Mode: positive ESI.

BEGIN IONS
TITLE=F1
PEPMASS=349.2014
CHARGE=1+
95.0856 11 C7H11+
107.0856 13 C8H11+
129.0700 17 C10H9+
133.1014 11 C10H13+
143.0857 12 C11H11+
157.1014 11 C12H13+ loss of C8H16O5
171.1167 10 C13H15+ loss of C7H14O5
173.0963 11 C12H13O+ loss of C8H16O4
183.1171 12 C14H15+ loss of C6H14O5
193.0859 15 C11H13O3+ loss of C9H16O2
193.1017 14
197.0962 16
197.1327 11 C15H17+ loss of C5H12O5
199.1120 22 C14H15O+ loss of C6H14O4
203.0857 14
203.1068 15 C13H15O2+ loss of C7H14O3
211.1124 18
211.1480 14 C16H19+ loss of C4H10O5
219.1017 20 C13H15O3+ loss of C7H14O2
221.0968 75
221.1172 10 C13H17O3+ loss of C7H12O2
223.1120 10
225.0914 41
229.1227 16 C15H17O2+ loss of C5H12O3
239.1069 51
247.0968 10 C14H15O4+ loss of C6H14O
249.0908 17
257.1537 31 C17H21O2+ loss of C3H8O3
267.1017 100
271.1694 13 C18H23O2+ loss of C2H6O3
275.1643 13 C17H23O3+ loss of C3H6O2
285.1847 19 C19H25O2+ loss of CH2O2 + H2O
303.1953 12 C19H27O3+ loss of CH2O2
313.1803 17 C20H25O3+ loss of 2 H2O
331.1906 29 C20H27O4+ loss of H2O
349.2007 37 C20H29O5+ (precursor)
END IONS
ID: Ion C20H29O5+, likely [M+H]+ of C20H28O5; structure open. Confidence 0.70. Retention 541 s.

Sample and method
Source given for the study: environmental samples
Acquired on: Q Exactive
Study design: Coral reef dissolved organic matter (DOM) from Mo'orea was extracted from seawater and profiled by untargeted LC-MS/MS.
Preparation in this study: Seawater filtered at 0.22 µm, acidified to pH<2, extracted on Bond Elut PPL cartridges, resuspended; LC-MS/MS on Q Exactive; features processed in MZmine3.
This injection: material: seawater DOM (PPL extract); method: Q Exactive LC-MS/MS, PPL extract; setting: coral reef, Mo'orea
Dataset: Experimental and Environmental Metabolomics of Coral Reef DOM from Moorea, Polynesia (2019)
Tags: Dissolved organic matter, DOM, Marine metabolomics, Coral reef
